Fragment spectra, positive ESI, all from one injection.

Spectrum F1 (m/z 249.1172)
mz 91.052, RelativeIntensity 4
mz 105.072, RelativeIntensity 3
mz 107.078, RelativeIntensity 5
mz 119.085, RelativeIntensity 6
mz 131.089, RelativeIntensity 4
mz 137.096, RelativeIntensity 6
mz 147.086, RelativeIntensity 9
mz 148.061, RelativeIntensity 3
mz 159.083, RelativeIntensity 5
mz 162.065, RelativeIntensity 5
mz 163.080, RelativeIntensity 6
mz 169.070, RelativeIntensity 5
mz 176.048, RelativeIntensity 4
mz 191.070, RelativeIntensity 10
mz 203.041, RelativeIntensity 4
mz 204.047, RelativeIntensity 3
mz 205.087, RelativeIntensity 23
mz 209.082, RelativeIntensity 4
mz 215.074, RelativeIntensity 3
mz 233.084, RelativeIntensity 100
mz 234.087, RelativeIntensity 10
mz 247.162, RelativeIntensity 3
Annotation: Reads as metal adduct ion. Retention time: 17.0 min.

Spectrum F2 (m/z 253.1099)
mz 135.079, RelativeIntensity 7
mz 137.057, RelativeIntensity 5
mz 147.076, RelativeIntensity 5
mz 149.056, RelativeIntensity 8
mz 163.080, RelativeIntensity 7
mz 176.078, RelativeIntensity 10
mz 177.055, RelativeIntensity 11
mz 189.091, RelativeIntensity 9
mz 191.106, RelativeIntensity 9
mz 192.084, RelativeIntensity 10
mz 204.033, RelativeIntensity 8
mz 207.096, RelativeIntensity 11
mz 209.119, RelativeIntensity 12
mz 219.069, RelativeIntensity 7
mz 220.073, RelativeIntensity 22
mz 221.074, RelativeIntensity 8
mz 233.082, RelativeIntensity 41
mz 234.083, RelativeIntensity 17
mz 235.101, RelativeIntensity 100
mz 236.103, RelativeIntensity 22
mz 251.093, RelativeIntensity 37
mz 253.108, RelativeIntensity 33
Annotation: Losses from the precursor: H2O to 235.101, CO2 to 209.119. Formula candidates: C13H18ClN2O+ (score 0.21, explains 48%). Retention time: 15.5 min.

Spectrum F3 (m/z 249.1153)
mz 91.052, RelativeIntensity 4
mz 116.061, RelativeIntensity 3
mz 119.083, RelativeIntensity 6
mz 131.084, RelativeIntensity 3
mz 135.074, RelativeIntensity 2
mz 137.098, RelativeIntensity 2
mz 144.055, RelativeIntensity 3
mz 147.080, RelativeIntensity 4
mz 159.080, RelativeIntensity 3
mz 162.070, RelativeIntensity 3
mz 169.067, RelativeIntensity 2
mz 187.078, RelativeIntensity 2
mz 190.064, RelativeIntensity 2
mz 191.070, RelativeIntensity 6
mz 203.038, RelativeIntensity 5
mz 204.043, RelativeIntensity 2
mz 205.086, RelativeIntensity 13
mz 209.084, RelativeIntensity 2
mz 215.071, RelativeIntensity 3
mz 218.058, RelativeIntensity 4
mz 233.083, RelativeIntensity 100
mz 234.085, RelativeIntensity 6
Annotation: Reads as metal adduct ion. Retention time: 16.4 min.

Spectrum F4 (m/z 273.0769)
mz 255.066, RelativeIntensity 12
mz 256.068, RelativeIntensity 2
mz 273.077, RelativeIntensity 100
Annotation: Best ion formula, uncertain: C15H13O5+. Retention time: 16.1 min.
Assigned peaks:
- 255.066 C15H11O4+
- 273.077 precursor

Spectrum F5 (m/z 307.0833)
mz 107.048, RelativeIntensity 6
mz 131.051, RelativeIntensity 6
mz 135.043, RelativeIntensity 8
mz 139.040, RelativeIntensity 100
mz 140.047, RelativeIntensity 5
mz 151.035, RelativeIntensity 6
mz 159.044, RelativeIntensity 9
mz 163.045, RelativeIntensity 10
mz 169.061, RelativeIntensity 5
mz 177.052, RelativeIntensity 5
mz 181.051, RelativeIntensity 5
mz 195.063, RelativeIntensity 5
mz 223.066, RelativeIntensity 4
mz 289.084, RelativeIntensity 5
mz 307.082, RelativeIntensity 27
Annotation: [M+H]+ of C15H14O7, probably Epigallocatechin, Oc1cc(O)c2c(c1)OC(c1cc(O)c(O)c(O)c1)C(O)C2. Class: Flavonoids. Retention time: 5.1 min.
Assigned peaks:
- 107.048 C7H7O+ hydroxybenzyl
- 135.043 C8H7O2+
- 139.040 C7H7O3+
- 159.044 C10H7O2+
- 181.051 C9H9O4+
- 307.082 precursor
Structure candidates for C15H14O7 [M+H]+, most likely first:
- Epigallocatechin, Oc1cc(O)c2c(c1)OC(c1cc(O)c(O)c(O)c1)C(O)C2 (86%)
- none of these (14%)

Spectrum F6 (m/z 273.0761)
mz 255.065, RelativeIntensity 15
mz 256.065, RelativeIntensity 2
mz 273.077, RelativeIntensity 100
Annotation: Best ion formula, uncertain: C15H13O5+. This scan alone may not settle the call. Retention time: 16.4 min.
Assigned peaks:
- 255.065 C15H11O4+
- 273.077 precursor

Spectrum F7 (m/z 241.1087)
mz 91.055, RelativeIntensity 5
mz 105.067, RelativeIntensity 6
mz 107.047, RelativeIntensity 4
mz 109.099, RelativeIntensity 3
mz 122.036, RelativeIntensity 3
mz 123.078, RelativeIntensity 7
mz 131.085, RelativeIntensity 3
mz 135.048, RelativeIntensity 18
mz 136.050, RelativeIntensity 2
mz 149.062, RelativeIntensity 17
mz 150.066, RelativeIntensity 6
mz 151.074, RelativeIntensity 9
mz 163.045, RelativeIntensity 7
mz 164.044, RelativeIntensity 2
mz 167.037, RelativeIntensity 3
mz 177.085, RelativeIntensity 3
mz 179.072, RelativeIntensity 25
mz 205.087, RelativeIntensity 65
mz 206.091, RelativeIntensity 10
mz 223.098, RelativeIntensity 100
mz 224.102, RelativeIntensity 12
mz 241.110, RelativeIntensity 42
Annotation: Losses from the precursor: H2O to 223.098, 2 H2O to 205.087. Retention time: 13.1 min.

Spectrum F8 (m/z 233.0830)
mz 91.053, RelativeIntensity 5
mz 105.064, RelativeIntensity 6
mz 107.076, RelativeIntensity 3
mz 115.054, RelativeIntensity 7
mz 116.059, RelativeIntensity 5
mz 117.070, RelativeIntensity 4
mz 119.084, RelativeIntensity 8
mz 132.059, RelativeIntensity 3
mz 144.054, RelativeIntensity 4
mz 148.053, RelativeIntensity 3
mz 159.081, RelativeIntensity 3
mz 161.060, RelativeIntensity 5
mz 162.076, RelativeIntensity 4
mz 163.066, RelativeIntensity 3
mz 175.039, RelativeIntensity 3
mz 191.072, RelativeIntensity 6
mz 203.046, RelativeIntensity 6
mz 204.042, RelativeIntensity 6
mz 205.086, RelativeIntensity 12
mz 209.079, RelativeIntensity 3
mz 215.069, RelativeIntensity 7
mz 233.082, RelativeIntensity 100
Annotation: Best ion formula, uncertain: C13H13O4+. Retention time: 16.1 min.
Assigned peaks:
- 91.053 C7H7+
- 115.054 C9H7+
- 117.070 C9H9+
- 159.081 C11H11O+
- 161.060 C10H9O2+
- 175.039 C10H7O3+
- 191.072 C11H11O3+
- 205.086 C12H13O3+
- 215.069 C13H11O3+
- 233.082 precursor
Structure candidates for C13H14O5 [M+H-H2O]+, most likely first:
- Citrinin, CC1=C2C(=COC(C)C2C)C(=O)C(C(=O)O)=C1O (30%)
- none of these (70%)

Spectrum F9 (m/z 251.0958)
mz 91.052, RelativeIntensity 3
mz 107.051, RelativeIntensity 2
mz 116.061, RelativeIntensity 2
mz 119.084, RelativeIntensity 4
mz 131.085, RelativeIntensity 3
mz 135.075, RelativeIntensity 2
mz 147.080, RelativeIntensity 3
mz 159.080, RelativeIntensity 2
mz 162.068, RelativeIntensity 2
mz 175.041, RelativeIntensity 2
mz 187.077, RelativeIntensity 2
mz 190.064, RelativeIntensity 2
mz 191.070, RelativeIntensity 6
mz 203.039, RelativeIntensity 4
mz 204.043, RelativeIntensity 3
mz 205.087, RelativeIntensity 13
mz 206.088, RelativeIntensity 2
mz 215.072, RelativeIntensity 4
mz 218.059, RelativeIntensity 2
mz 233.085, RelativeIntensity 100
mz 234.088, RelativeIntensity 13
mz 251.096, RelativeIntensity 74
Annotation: Losses from the precursor: H2O to 233.085. Formula candidates: C12H16N2O2P+ (score 0.13, explains 72%). Retention time: 16.1 min.

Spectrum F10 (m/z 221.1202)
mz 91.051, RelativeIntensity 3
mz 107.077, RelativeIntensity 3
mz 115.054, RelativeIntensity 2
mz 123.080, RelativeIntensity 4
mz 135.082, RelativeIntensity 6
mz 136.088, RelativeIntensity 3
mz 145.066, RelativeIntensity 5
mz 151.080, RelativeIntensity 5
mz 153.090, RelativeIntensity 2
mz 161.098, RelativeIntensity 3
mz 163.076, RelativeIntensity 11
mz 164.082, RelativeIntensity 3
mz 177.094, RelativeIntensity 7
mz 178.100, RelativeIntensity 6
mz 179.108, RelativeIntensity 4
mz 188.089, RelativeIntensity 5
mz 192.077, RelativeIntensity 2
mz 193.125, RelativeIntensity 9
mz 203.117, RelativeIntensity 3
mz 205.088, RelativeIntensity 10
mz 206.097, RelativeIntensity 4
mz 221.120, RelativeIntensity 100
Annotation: Losses from the precursor: CO to 193.125, C2H4O2 to 161.098. Retention time: 11.8 min.

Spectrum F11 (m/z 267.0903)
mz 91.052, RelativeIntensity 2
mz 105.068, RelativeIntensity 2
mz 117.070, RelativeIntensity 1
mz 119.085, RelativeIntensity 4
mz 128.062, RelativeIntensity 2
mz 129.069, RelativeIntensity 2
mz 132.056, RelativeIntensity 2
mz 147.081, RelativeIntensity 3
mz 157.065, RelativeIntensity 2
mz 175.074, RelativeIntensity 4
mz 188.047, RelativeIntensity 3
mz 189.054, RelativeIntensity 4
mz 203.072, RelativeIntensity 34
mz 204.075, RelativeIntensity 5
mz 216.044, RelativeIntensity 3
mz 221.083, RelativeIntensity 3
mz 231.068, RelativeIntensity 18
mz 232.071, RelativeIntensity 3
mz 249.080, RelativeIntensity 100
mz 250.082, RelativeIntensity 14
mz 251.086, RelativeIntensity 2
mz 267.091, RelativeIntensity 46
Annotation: Losses from the precursor: H2O to 249.080, 2 H2O to 231.068. Formula candidates: C13H16ClN2O2+ (score 0.77, explains 77%). If right, neutral C13H15ClN2O2, [M+H]+. If C13H16ClN2O2+: fragments: 249.080 C13H14ClN2O+, 231.068 C13H12ClN2+, 175.074 C11H11O2+. Retention time: 14.8 min.

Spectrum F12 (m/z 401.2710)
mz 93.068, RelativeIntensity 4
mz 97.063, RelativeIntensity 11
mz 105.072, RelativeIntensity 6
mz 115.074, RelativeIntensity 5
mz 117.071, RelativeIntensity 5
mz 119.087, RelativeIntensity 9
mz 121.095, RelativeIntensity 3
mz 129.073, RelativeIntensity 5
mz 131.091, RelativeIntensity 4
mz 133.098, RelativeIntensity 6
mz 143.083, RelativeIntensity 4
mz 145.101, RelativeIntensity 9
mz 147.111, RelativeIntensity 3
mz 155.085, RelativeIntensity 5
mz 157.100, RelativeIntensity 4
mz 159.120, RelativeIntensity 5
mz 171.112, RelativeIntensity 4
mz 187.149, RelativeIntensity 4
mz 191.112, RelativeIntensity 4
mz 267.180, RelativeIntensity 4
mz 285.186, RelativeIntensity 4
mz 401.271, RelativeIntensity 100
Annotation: Best ion formula, uncertain: C25H37O4+. Retention time: 15.2 min.

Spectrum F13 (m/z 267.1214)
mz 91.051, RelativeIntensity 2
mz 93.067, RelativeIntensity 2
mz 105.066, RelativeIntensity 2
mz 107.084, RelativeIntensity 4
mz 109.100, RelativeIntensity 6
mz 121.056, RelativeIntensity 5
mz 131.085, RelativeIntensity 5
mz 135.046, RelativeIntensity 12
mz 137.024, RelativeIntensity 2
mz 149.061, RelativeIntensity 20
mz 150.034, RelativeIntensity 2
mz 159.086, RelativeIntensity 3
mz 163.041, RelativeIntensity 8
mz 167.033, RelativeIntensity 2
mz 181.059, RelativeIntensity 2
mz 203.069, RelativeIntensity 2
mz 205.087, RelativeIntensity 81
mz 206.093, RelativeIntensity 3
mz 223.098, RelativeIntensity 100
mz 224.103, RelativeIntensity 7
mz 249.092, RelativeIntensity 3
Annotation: Formula candidates: C14H19O5+ (score 0.57, explains 69%). If right, neutral C14H18O5, [M+H]+. If C14H19O5+: main product ions: 223.098 C12H15O4+, 205.087 C12H13O3+, 149.061 C9H9O2+, 131.085 C10H11+, 109.100 C8H13+. Retention time: 15.6 min.

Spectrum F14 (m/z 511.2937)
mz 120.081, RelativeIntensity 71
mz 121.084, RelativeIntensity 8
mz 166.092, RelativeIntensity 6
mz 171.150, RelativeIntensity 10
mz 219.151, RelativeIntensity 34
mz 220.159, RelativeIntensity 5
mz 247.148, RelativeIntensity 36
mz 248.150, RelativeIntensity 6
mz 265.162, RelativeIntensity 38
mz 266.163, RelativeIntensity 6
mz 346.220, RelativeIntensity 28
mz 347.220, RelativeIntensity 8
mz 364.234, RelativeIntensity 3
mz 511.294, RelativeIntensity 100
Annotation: Tentatively Bilaid A, CC(C)C(NC(=O)C(N)Cc1ccccc1)C(=O)NC(C(=O)NC(Cc1ccccc1)C(=O)O)C(C)C or a related isomer (C28H38N4O5, [M+H]+). Retention time: 15.7 min.
Assigned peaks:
- 120.081 C8H10N+
- 171.150 C9H19N2O+
- 219.151 C13H19N2O+
- 247.148 C19H19+
- 265.162 C19H21O+
- 511.294 precursor
Structure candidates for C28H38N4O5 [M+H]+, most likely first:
- Bilaid A, CC(C)C(NC(=O)C(N)Cc1ccccc1)C(=O)NC(C(=O)NC(Cc1ccccc1)C(=O)O)C(C)C (69%)
- none of these (31%)

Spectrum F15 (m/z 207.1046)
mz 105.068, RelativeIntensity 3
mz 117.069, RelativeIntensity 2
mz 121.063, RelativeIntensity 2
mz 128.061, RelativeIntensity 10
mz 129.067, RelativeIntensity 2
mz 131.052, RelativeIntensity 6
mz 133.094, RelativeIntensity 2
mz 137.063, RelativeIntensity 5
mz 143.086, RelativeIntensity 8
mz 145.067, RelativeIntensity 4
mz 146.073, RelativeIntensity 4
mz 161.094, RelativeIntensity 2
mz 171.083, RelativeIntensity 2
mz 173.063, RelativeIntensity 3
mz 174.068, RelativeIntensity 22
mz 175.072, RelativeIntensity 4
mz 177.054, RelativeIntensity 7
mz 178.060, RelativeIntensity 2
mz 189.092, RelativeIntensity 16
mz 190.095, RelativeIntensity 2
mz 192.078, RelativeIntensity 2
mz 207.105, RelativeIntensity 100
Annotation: Losses from the precursor: 2 H2O to 171.083. Retention time: 13.8 min.

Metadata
Organisms in the study include: Eurotium cristatum, Cladosporium tenuissimum, Penicillium sp., Penicillium oxalicum
Sample: medium: tea-based medium; treatment: EGCG bioconversion by fungus
Project: 15 fungal isolates bioconversion EGCG
